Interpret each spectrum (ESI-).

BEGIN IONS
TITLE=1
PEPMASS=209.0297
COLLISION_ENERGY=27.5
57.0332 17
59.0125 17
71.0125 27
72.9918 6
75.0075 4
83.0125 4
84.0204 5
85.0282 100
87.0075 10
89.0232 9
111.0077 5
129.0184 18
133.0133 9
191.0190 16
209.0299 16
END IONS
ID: Ion formula probably C6H9O8-. The call may need more than this one scan.

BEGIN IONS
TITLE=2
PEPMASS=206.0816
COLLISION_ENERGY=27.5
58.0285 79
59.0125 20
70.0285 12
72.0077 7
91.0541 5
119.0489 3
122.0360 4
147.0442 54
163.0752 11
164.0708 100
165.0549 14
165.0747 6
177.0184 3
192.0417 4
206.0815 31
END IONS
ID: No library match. No formula scored well. Mass differences fit C2H2O to 164.0708, HNCO to 163.0752.

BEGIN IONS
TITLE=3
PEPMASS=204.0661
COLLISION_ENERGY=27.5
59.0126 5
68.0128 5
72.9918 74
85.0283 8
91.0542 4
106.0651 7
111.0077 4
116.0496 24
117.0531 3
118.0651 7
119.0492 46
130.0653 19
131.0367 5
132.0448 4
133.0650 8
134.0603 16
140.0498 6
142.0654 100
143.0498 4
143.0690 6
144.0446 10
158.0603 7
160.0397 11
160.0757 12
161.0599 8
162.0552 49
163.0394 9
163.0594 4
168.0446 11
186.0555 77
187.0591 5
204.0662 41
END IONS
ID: Ion formula probably C11H10NO3-.
Assigned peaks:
116.0496 C8H6N- loss of C3H4O3
130.0653 C9H8N- loss of C2H2O3
132.0448 C8H6NO- loss of C3H4O2
133.0650 C9H9O- loss of C2HNO2
134.0603 C8H8NO- loss of C3H2O2
140.0498 C10H6N- loss of CH2O2 + H2O
142.0654 C10H8N- loss of CH2O3
144.0446 C9H6NO- loss of C2H4O2
158.0603 C10H8NO- loss of CH2O2
160.0397 C9H6NO2- loss of C2H4O
161.0599 C10H9O2- loss of HNCO
162.0552 C9H8NO2- loss of C2H2O
163.0394 C9H7O3- loss of C2H3N
186.0555 C11H8NO2- loss of H2O
204.0662 precursor

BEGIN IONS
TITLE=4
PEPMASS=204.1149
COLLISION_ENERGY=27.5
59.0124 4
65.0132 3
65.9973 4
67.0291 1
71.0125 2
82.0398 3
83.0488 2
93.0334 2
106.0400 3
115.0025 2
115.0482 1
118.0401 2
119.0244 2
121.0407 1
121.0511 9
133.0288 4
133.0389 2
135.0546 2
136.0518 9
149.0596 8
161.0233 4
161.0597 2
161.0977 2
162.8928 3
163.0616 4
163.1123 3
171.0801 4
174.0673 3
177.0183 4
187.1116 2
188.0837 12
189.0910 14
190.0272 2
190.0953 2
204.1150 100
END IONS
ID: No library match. No formula scored well. Mass differences fit C5H8 to 136.0518.

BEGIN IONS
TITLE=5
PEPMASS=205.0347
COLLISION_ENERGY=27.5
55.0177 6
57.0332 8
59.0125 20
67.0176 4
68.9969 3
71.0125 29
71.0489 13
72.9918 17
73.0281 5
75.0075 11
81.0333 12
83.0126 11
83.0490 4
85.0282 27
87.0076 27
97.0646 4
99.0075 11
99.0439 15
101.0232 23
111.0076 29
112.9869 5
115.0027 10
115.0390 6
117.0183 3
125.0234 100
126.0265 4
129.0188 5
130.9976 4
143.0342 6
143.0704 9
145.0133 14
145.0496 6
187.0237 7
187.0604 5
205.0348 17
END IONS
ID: Ion formula probably C7H9O7-. The call may need more than this one scan.

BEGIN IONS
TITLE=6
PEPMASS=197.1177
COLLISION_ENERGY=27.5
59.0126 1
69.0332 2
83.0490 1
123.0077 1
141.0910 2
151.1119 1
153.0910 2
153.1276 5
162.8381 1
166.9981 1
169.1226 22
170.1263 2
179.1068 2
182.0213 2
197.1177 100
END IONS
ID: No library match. No formula scored well. Mass differences fit H2O to 179.1068, CO to 169.1226, CO2 to 153.1276.

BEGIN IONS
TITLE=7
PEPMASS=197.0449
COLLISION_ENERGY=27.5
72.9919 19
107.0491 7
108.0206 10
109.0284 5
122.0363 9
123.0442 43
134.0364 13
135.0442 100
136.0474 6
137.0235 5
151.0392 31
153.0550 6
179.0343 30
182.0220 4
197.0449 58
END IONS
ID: Ion formula probably C9H9O5-. The call may need more than this one scan.

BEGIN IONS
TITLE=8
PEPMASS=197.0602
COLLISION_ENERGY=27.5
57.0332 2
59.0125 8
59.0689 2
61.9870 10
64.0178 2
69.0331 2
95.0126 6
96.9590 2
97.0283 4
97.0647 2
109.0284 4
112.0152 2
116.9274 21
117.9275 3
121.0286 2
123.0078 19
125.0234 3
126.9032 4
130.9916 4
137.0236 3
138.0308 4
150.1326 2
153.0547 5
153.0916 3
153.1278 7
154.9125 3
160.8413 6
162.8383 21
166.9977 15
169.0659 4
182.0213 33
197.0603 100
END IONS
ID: Ion formula probably C13H9O2-.

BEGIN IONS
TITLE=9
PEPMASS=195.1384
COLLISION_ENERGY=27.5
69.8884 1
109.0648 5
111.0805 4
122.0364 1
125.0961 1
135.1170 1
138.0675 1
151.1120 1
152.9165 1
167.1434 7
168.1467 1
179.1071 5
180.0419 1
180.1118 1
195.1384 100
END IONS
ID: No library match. No formula scored well. Mass differences fit CO to 167.1434. By mass alone: 138.0675 C6H8N3O-.

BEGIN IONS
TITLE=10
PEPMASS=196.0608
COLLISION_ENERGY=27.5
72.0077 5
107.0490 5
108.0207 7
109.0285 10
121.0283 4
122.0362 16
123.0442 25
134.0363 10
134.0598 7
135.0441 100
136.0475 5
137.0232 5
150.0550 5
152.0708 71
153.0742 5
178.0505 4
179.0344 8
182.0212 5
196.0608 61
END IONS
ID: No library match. No formula scored well. Mass differences fit CO2 to 152.0708. By mass alone: 122.0362 C5H4N3O-.

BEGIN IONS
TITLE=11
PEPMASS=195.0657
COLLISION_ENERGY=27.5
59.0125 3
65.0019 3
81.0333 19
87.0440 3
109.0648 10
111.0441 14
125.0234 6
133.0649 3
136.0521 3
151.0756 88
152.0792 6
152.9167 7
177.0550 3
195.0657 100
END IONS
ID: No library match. No formula scored well. Mass differences fit CO2 to 151.0756, C3H2O3 to 109.0648.

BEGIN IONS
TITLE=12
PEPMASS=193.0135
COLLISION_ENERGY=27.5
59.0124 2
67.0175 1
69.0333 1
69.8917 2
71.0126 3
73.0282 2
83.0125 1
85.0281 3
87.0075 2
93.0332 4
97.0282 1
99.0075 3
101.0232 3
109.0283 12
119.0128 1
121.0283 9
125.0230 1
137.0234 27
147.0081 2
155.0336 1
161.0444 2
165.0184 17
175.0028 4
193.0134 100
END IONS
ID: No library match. Formula candidates: C4H6ClN4O3- (score 0.17, explains 93%). Mass differences fit H2O to 175.0028, CO to 165.0184.

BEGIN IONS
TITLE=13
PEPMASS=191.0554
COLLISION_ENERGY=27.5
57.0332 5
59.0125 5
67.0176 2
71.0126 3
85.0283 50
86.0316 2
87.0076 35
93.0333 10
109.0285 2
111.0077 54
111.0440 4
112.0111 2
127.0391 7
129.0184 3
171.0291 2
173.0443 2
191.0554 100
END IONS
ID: Ion formula probably C7H11O6-. The call may need more than this one scan.

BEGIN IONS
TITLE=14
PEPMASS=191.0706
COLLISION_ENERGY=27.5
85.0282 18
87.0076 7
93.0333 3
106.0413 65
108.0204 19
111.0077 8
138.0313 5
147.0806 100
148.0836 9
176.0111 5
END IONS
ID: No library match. No formula scored well. Mass differences fit CO2 to 147.0806. By mass alone: 138.0313 C5H4N3O2-, 108.0204 C4H2N3O-, 106.0413 C5H4N3-.

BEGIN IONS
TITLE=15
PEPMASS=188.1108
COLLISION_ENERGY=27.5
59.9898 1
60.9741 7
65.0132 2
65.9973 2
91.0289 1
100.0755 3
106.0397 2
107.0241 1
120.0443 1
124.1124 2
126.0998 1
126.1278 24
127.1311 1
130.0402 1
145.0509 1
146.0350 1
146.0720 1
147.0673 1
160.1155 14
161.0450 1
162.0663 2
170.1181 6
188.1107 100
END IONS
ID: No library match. No formula scored well. Mass differences fit CO to 160.1155.

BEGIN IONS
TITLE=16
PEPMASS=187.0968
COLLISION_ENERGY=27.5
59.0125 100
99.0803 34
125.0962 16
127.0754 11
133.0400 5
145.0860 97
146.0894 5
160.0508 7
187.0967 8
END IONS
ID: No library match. No formula scored well. Mass differences fit C2H2O to 145.0860, C2H4O2 to 127.0754.

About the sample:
Study organism: Indigofera bungeana
Instrument: Q Exactive
Title: Reference metabolome of Indigofera bungeana, several tissues, redundant spectra removed
